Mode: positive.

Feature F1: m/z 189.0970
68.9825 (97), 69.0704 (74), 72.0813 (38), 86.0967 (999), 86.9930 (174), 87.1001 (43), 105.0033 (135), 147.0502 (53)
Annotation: No annotation. The spectrum may be mixed. Retention time: 1.4 min. Energy setting: 40.

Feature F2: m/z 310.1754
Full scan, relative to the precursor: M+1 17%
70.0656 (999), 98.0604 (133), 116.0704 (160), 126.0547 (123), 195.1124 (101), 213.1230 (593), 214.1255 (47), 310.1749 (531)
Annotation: Likely Pro-Pro-Pro, O=C(O)C1CCCN1C(=O)C1CCCN1C(=O)C1CCCN1 or a close isomer (C15H23N3O4, [M+H]+). Estimated probability 0.79. Retention time: 1.4 min. Energy setting: 40.
Candidates for C15H23N3O4 [M+H]+, with the chance of each: Pro-Pro-Pro, O=C(O)C1CCCN1C(=O)C1CCCN1C(=O)C1CCCN1 (0.79); other (0.21)
Annotated peaks: 70.0656 C4H8N+; 98.0604 C5H8NO+; 116.0704 C5H10NO2+; 126.0547 C6H8NO2+; 195.1124 C10H15N2O2+; 213.1230 C10H17N2O3+ loss of C5H7NO; 310.1749 C15H24N3O4+ precursor

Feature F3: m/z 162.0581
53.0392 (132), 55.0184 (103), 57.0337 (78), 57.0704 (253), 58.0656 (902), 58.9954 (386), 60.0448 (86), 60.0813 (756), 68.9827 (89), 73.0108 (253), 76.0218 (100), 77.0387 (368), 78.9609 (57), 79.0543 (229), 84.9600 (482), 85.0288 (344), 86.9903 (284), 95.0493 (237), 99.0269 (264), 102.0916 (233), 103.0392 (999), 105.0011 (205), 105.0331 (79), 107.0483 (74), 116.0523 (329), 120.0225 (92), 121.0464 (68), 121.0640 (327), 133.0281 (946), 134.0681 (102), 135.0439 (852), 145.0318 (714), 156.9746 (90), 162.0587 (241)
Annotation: Ion formula probably C6H12NO2S+. Estimated probability 0.65. The spectrum may be mixed. Retention time: 1.4 min. Energy setting: 40.
Candidates for C6H11NO2S [M+H]+, with the chance of each: CC1(C)NC(C(=O)O)CS1 (0.15); S-1-Propenyl-cysteine, CC=CSCC(N)C(=O)O (0.06); 2-ethyl-1,3-thiazolidine-4-carboxylic acid, CCC1NC(C(=O)O)CS1 (0.05); other (0.74)
Annotated peaks: 53.0392 C4H5+; 55.0184 C3H3O+; 57.0337 C3H5O+; 57.0704 C4H9+; 58.0656 C3H8N+; 58.9954 C2H3S+; 60.0448 C2H6NO+; 60.0813 C3H10N+; 73.0108 C3H5S+ loss of C3H7NO2; 76.0218 C2H6NS+ loss of C4H6O2; 77.0387 C6H5+ loss of H7NO2S; 79.0543 C6H7+ loss of H5NO2S; 85.0288 C4H5O2+ loss of C2H7NS; 86.9903 C3H3OS+ loss of C3H9NO; 95.0493 C6H7O+ loss of H5NOS; 99.0269 C5H7S+ loss of CH5NO2; 102.0916 C5H12NO+ loss of COS; 105.0011 C3H5O2S+ loss of C3H7N; 116.0523 C5H10NS+ loss of CH2O2; 145.0318 C6H9O2S+ loss of NH3; 162.0587 C6H12NO2S+ precursor

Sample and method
Organism or sample type: Homo sapiens
Mass spectrometer: Thermo Q Exactive HF-X Orbitrap
Run details: genotype: ESRP1 knockdown (shRNA); method: positive ion mode; strain: SNU-668 Erastin-resistant; material: gastric cancer cells; sample source: siESRP1_2
Title: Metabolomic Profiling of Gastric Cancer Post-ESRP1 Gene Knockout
